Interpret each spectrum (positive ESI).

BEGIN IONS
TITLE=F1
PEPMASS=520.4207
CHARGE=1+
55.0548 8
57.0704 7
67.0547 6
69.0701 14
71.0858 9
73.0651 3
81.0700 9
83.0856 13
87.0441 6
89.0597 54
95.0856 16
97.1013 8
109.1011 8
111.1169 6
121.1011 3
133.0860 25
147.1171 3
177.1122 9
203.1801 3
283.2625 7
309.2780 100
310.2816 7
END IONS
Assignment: C28H58NO7+; most likely C28H54O7 as [M+NH4]+. No structure assigned. (p = 0.94). Eluted at 491 s.
Annotated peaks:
- m/z 55.0548 C4H7+
- m/z 57.0704 C4H9+
- m/z 67.0547 C5H7+
- m/z 69.0701 C5H9+
- m/z 71.0858 C5H11+
- m/z 81.0700 C6H9+
- m/z 83.0856 C6H11+
- m/z 87.0441 C4H7O2+
- m/z 95.0856 C7H11+
- m/z 97.1013 C7H13+
- m/z 109.1011 C8H13+
- m/z 111.1169 C8H15+
- m/z 283.2625 C18H35O2+

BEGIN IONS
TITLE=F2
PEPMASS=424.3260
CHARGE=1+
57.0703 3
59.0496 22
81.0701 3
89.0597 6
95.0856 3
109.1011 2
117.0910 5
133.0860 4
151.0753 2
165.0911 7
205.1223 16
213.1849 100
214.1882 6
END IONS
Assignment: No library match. Candidate ion formulas, none certain: C21H46NO7+ 0.58. Top candidate: [M+NH4]+ of C21H42O7. Assuming C21H46NO7+: peaks explained: 213.1849 C13H25O2+, 205.1223 C13H17O2+, 165.0911 C10H13O2+, 117.0910 C6H13O2+, 89.0597 C4H9O2+, 59.0496 C3H7O+. Eluted at 377 s.

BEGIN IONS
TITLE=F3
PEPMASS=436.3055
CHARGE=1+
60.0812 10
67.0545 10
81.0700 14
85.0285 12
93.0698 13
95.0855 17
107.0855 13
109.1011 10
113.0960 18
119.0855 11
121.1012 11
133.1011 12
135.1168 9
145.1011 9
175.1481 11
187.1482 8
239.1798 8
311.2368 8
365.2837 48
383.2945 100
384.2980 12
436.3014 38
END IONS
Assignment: Composition C25H42NO5+; not identified further. This scan alone may not settle the call. Eluted at 347 s.

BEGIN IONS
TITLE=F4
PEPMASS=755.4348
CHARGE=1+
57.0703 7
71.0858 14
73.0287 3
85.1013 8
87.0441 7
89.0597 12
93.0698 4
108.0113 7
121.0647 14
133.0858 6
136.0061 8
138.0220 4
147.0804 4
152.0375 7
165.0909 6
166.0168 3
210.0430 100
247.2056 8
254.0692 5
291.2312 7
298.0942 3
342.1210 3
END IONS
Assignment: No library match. No confident formula. Small ions: 121.0647 C8H9O+, 89.0597 C4H9O2+, 87.0441 C4H7O2+, 85.1013 C6H13+, 71.0858 C5H11+, 57.0703 C4H9+. Eluted at 341 s.

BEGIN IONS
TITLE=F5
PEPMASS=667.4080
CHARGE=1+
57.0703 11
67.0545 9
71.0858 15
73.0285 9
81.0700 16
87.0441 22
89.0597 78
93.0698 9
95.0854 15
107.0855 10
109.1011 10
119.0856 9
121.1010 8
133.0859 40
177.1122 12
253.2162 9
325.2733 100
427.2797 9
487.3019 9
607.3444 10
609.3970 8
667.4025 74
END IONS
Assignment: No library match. No confident formula. Small ions: 121.1010 C9H13+, 119.0856 C9H11+, 109.1011 C8H13+, 107.0855 C8H11+, 95.0854 C7H11+, 93.0698 C7H9+, 89.0597 C4H9O2+, 87.0441 C4H7O2+, 81.0700 C6H9+, 73.0285 C3H5O2+, 71.0858 C5H11+, 67.0545 C5H7+, 57.0703 C4H9+. Possible markers: 89.0597 (polyethylene glycol unit). Eluted at 418 s.

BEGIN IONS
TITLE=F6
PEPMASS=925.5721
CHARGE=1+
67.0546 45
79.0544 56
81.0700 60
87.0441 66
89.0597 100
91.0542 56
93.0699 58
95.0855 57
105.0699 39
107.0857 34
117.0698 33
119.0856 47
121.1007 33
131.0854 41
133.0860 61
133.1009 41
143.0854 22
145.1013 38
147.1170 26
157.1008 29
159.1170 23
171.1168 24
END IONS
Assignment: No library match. No confident formula. Small ions: 171.1168 C13H15+, 159.1170 C12H15+, 157.1008 C12H13+, 147.1170 C11H15+, 145.1013 C11H13+, 143.0854 C11H11+, 131.0854 C10H11+, 121.1007 C9H13+, 119.0856 C9H11+, 117.0698 C9H9+, 107.0857 C8H11+, 105.0699 C8H9+, 95.0855 C7H11+, 93.0699 C7H9+, 91.0542 C7H7+, 89.0597 C4H9O2+, 87.0441 C4H7O2+, 81.0700 C6H9+, 79.0544 C6H7+, 67.0546 C5H7+. Possible markers: 91.0542 (benzyl or tropylium), 89.0597 (polyethylene glycol unit). Eluted at 433 s.

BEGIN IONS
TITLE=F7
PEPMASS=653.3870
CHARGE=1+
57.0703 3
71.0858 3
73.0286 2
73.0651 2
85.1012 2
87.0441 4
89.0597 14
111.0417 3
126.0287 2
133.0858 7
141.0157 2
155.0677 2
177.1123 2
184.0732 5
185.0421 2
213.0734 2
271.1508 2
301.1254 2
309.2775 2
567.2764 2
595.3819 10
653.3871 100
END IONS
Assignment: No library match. Candidate ion formulas, none certain: C33H58NaO11+ 0.22. Small ions: 89.0597 C4H9O2+, 87.0441 C4H7O2+, 85.1012 C6H13+, 73.0651 C4H9O+, 73.0286 C3H5O2+, 71.0858 C5H11+, 57.0703 C4H9+. Possible markers: 89.0597 (polyethylene glycol unit). Eluted at 403 s.

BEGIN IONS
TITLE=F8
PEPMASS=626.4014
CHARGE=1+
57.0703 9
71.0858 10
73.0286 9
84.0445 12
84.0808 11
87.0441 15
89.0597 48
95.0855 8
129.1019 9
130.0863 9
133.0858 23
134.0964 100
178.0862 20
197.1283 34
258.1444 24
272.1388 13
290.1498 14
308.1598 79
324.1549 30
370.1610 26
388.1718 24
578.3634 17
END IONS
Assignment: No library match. Candidate ion formulas, none certain: C32H56N3O9+ 0.34. Small ions: 134.0964 C9H12N+, 130.0863 C6H12NO2+, 95.0855 C7H11+, 89.0597 C4H9O2+, 87.0441 C4H7O2+, 84.0808 C5H10N+, 84.0445 C4H6NO+, 73.0286 C3H5O2+, 71.0858 C5H11+, 57.0703 C4H9+. Possible markers: 89.0597 (polyethylene glycol unit). Eluted at 373 s.

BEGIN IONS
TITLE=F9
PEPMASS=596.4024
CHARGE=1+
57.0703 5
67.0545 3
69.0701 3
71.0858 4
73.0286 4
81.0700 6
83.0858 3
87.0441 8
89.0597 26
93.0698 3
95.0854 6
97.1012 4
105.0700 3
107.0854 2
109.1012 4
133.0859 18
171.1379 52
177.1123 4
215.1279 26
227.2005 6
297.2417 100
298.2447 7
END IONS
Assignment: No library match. Candidate ion formulas, none certain: C29H58NO11+ 0.09. Small ions: 95.0854 C7H11+, 89.0597 C4H9O2+, 87.0441 C4H7O2+, 81.0700 C6H9+. Possible markers: 89.0597 (polyethylene glycol unit). Eluted at 376 s.

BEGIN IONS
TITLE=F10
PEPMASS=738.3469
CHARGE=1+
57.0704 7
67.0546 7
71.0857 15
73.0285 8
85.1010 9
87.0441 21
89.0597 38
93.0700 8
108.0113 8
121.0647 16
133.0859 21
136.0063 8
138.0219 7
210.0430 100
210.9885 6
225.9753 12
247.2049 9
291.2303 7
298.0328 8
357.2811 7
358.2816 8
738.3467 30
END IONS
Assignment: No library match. No confident formula. Small ions: 93.0700 C7H9+, 89.0597 C4H9O2+, 87.0441 C4H7O2+, 85.1010 C6H13+, 73.0285 C3H5O2+, 71.0857 C5H11+, 67.0546 C5H7+, 57.0704 C4H9+. Possible markers: 89.0597 (polyethylene glycol unit). Eluted at 340 s.

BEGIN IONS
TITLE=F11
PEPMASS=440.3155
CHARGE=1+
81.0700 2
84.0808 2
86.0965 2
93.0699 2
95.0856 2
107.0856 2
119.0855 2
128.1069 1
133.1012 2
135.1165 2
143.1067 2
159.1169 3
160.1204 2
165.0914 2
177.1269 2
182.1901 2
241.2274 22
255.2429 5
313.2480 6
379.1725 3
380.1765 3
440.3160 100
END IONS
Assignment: Best ion formula, uncertain: C28H42NO3+. Eluted at 299 s.

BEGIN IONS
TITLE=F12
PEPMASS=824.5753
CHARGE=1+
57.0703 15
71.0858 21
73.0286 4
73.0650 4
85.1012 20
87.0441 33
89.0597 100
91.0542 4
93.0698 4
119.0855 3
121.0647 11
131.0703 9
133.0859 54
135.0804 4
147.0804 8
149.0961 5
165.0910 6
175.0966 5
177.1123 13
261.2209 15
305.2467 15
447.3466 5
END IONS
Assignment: C42H82NO14+; most likely C42H78O14 as [M+NH4]+. No structure assigned. (p = 0.89). Eluted at 415 s.
Ranked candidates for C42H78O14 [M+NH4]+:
- CCCCCCCCCCc1ccc(OCCOCCOCCOCCOCCOCCOCCOCCOCCOCCOCCOCCOCCO)cc1 (in silico) (0.13)
- something else (0.87)
Annotated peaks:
- m/z 57.0703 C4H9+
- m/z 71.0858 C5H11+
- m/z 73.0650 C4H9O+
- m/z 85.1012 C6H13+
- m/z 87.0441 C4H7O2+
- m/z 89.0597 C4H9O2+
- m/z 121.0647 C8H9O+
- m/z 131.0703 C6H11O3+
- m/z 135.0804 C9H11O+
- m/z 147.0804 C10H11O+
- m/z 149.0961 C10H13O+
- m/z 165.0910 C10H13O2+
- m/z 175.0966 C8H15O4+
- m/z 177.1123 C8H17O4+
- m/z 261.2209 C18H29O+
- m/z 305.2467 C20H33O2+
- m/z 447.3466 C28H47O4+

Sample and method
Species: Homo sapiens
Acquired on: Q Exactive
Study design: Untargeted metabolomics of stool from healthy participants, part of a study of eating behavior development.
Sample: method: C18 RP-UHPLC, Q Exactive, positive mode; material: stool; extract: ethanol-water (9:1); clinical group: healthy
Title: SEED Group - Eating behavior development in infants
